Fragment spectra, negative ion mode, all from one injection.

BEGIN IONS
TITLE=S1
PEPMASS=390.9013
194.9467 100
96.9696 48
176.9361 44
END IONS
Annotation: Reads as inorganic or metal-containing ion. (p = 0.80).

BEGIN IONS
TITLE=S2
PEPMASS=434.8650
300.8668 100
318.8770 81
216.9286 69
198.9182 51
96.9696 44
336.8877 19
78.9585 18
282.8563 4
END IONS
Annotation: Reads as inorganic or metal-containing ion. (p = 0.80).

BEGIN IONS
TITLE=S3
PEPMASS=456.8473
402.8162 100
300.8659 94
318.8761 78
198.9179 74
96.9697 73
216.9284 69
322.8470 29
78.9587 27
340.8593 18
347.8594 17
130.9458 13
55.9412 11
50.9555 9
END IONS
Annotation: Reads as inorganic or metal-containing ion. (p = 0.80).

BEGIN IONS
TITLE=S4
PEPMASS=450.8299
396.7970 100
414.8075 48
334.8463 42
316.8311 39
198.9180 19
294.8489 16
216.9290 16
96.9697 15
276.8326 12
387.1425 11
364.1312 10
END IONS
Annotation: Reads as inorganic or metal-containing ion. (p = 0.80).

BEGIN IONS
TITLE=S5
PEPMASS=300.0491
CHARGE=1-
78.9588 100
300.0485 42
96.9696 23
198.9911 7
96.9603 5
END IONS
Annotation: Reads as inorganic or metal-containing ion. (p = 0.80).

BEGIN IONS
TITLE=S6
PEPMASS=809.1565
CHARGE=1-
402.9959 100
384.9848 92
158.9254 84
111.0200 55 C4H3N2O2-
272.9580 44
485.1182 42
78.9587 39 O3P-
809.1564 36 precursor
606.0754 20 C17H26N3O17P2-
503.1284 19
404.9987 17
282.0406 13
305.0193 13
583.1381 11
END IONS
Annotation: [M-H]- of C25H40N4O22P2; a weak lead is CC(=O)NC1C(OC2C(O)C(CO)OC(OP(=O)(O)OP(=O)(O)OCC3OC(n4ccc(=O)[nH]c4=O)C(O)C3O)C2NC(C)=O)OC(CO)C(O)C1O or something close to it. (p = 0.52).
Ranked candidates for C25H40N4O22P2 [M-H]-: CC(=O)NC1C(OC2C(O)C(CO)OC(OP(=O)(O)OP(=O)(O)OCC3OC(n4ccc(=O)[nH]c4=O)C(O)C3O)C2NC(C)=O)OC(CO)C(O)C1O (27%); CC(=O)NC1C(OC2C(CO)OC(OP(=O)(O)OP(=O)(O)OCC3OC(n4ccc(=O)[nH]c4=O)C(O)C3O)C(NC(C)=O)C2O)OC(CO)C(O)C1O (15%); CC(=O)NC1C(OP(=O)(O)OP(=O)(O)OCC2OC(n3ccc(=O)[nH]c3=O)C(O)C2O)OC(CO)C(O)C1OC(C)C(=O)NC(CCC(O)O)C(=O)O (in silico) (4%); not listed (54%)

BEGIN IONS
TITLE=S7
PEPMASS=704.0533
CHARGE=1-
402.9949 100 C9H13N2O12P2-
158.9253 26
111.0200 23 C4H3N2O2-
606.0778 17
384.9836 16
305.0178 8 C9H10N2O8P-
272.9562 8
78.9583 5 O3P-
END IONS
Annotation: Best ion formula, uncertain: C17H29N3O21P3-. (p = 0.70).

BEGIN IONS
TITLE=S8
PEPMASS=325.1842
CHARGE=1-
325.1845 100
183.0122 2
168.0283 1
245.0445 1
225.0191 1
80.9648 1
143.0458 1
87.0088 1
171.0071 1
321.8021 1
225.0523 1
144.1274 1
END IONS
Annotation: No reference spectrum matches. No formula scored well.

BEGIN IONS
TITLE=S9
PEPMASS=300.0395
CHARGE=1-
300.0399 100 precursor
198.9920 88 C4H7O7S-
138.9708 39 C2H3O5S-
96.9601 36 HO4S-
78.9588 33
180.9811 13 C4H5O6S-
242.0802 9
146.0462 6 C5H8NO4-
96.9697 5
END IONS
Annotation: [M-H]- of C8H15NO9S; best candidate, uncertain: N-Acetylglucosamine 6-sulfate, CC(=O)NC1C(O)OC(COS(=O)(=O)O)C(O)C1O. Class: Organooxygen compounds. (p = 0.69).
Ranked candidates for C8H15NO9S [M-H]-: N-Acetylglucosamine 6-sulfate, CC(=O)NC1C(O)OC(COS(=O)(=O)O)C(O)C1O (69%); N-Acetylgalactosamine 6-sulfate, CC(=O)NC(C=O)C(O)C(O)C(O)COS(=O)(=O)O (3%); not listed (28%)

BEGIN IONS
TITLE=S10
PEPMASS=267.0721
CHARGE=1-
87.0087 100 C3H3O3-
92.9280 33
129.0194 27 C5H5O4-
267.0724 7 precursor
150.8867 7
END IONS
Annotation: Ion C9H15O9-, likely [M-H]- of C9H16O9; structure open. (p = 0.78).
Ranked candidates for C9H16O9 [M-H]-: deamino-beta-neuraminic acid, O=C(O)C1(O)CC(O)C(O)C(C(O)C(O)CO)O1 (35%); siaX, O=C(O)C(=O)CC(O)C(O)C(O)C(O)C(O)CO (9%); not listed (56%)

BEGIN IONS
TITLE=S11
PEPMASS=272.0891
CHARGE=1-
94.9251 100
214.0488 77 C9H10O6-•
143.0462 75 C5H7N2O3-
96.9221 43
128.0354 38 C5H6NO3-
154.8808 23
92.9280 17
88.0403 16 C3H6NO2-
140.0117 12 C6H4O4-•
152.8838 12
210.0889 11 C9H12N3O3- loss of CH2O3
99.0565 9 C4H7N2O-
179.0463 9 C8H7N2O3- loss of C2H7NO3
74.0244 9 C2H4NO2-
END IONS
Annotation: Best ion formula, uncertain: C10H14N3O6-. (p = 0.36).

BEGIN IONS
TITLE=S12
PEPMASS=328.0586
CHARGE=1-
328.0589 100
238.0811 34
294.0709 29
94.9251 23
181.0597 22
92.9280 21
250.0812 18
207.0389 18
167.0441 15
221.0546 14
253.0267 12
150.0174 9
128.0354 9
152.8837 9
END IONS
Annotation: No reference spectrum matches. No formula scored well. Mass differences fit H2S to 294.0709.

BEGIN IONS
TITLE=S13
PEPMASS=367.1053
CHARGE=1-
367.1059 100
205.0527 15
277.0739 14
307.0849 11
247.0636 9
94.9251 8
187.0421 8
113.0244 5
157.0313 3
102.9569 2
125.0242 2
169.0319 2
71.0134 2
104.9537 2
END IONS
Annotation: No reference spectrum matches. No formula scored well.

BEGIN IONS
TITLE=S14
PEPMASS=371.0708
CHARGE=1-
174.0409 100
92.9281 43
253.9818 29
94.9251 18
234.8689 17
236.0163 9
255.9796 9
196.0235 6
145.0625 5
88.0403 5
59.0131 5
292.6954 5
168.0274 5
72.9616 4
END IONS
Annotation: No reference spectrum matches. No formula scored well.

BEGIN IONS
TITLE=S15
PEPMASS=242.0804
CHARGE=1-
242.0802 100 precursor
168.0434 65 C4H11NO4P- loss of C3H6O2
78.9587 45 O3P-
152.9960 21 C3H6O5P- loss of C4H11NO
168.0282 15
89.0244 10 C3H5O3-
104.9540 7
174.0413 6
171.0068 6 C3H8O6P- loss of C4H9N
131.0464 5
182.0435 5
88.0403 5 C3H6NO2-
105.9573 3
END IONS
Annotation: Best ion formula, uncertain: C7H17NO6P-. (p = 0.60).

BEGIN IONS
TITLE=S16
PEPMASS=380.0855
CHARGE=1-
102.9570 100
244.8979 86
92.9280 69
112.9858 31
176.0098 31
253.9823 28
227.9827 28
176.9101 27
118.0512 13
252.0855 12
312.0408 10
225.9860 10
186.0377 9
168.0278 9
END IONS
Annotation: Best ion formula, uncertain: C13H18NO12-. Another ion of the same compound would help confirm this. Much of the strong signal is not assigned to this ion.

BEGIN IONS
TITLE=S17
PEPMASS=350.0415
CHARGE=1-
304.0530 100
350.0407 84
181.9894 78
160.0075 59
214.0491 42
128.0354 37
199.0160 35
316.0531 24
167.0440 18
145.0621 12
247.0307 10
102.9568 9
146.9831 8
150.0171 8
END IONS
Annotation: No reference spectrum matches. No formula scored well. Mass differences fit H2S to 316.0531.

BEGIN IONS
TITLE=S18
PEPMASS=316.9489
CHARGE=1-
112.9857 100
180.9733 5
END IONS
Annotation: Probably not a sample metabolite as such: salt cluster ion, C5HO6F6Na2-. (p = 0.95).

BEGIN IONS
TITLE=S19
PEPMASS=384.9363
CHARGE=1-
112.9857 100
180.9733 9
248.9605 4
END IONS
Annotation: Probably not a sample metabolite as such: salt cluster ion, C6O6F9Na2-. (p = 0.96).

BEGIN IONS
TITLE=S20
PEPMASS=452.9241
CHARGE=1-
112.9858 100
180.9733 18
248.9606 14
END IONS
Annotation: Reads as inorganic or metal-containing ion. (p = 0.80).

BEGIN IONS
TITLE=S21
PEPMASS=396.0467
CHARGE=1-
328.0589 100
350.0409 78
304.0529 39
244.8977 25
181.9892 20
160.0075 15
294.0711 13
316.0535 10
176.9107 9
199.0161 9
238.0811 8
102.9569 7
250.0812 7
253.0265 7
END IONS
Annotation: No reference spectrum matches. No formula scored well. Mass differences fit CH2O2 to 350.0409.

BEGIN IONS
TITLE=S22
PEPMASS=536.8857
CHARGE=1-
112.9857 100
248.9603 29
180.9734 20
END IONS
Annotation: Reads as inorganic or metal-containing ion. (p = 0.80).

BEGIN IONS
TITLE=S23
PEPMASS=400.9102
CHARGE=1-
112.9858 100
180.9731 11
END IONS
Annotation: Probably not a sample metabolite as such: salt cluster ion, C6O6F9NaK-. (p = 0.94).

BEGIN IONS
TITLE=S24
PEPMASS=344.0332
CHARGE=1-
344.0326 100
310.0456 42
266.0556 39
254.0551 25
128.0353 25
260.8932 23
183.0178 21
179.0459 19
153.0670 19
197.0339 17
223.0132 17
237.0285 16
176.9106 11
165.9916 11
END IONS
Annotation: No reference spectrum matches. No formula scored well. Mass differences fit H2S to 310.0456.

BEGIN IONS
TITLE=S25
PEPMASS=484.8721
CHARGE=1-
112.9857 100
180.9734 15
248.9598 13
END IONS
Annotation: Probably not a sample metabolite as such: salt cluster ion, C7H7O14Na4K2-. (p = 0.78).

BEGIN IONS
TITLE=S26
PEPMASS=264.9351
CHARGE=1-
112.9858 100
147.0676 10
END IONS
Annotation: Reads as inorganic or metal-containing ion. (p = 0.80).

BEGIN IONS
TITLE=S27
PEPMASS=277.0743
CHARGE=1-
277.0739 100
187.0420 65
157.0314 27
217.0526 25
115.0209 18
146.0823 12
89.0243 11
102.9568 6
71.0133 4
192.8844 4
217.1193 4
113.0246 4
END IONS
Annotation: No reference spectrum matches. No formula scored well. Mass differences fit C2H4O2 to 217.0526, C6H10O5 to 115.0209.

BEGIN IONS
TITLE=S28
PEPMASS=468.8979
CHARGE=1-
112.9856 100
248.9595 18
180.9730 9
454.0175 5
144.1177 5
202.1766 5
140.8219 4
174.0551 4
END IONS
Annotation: Probably not a sample metabolite as such: salt cluster ion, C7H3O10F6Na3K-. (p = 0.67).

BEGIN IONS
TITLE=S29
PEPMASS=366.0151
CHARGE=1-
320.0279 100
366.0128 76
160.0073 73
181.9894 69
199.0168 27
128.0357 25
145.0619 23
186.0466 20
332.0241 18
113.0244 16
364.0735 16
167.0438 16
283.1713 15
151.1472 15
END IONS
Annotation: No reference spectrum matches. No formula scored well.

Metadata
Organism or sample type: Homo sapiens
Acquired on: Thermo Q Exactive Orbitrap
Strain: LNCaP AI
Material: LNCaP AI cells
Method: negative polarity, reversed-phase C18
Extract: butanol-methanol (1:1)
This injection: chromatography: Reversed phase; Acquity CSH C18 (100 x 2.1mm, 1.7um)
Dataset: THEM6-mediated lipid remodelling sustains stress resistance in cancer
